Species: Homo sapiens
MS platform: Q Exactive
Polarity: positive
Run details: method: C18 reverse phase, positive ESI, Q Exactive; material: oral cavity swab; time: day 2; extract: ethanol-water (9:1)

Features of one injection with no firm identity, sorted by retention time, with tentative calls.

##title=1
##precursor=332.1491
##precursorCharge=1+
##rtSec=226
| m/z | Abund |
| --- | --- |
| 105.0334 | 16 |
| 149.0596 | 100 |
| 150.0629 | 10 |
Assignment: [M+NH4]+ of C18H18O5; best candidate, uncertain: Diethylene glycol dibenzoate, O=C(OCCOCCOC(=O)c1ccccc1)c1ccccc1. Likely class: Benzene and substituted derivatives. Confidence 0.70.
Fragment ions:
149.0596 C9H9O2+
105.0334 C7H5O+
Chance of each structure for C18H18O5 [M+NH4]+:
0.70 Diethylene glycol dibenzoate, O=C(OCCOCCOC(=O)c1ccccc1)c1ccccc1
0.30 none of these

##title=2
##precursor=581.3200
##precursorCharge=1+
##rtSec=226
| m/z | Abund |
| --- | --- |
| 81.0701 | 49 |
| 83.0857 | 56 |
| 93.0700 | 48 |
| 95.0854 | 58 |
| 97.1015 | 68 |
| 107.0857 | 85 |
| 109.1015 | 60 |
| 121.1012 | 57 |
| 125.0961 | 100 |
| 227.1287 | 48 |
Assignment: Ranked ion formulas (unconfirmed): C27H49O13+ (score 0.08, explains 95%). Small ions: 121.1012 C9H13+, 109.1015 C8H13+, 107.0857 C8H11+, 97.1015 C7H13+, 95.0854 C7H11+, 93.0700 C7H9+, 83.0857 C6H11+, 81.0701 C6H9+.

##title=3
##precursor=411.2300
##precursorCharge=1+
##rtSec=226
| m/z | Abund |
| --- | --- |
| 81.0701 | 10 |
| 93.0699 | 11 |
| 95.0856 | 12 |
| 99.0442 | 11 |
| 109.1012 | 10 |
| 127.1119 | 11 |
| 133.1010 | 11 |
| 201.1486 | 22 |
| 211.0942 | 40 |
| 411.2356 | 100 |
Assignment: Small ions: 133.1010 C10H13+, 109.1012 C8H13+, 95.0856 C7H11+, 93.0699 C7H9+, 81.0701 C6H9+.
